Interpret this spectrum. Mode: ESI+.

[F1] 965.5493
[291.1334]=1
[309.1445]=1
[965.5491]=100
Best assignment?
The ion is C42H86NaO22+. This ion alone may not settle the call. RT 2.9 min.

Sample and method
Listed for the study as a whole: Homo sapiens, environmental samples
Instrument: Orbitrap (Q-Exactive)
Study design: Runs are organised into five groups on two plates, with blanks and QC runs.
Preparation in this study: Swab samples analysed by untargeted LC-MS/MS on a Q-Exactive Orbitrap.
Run details: material: swab
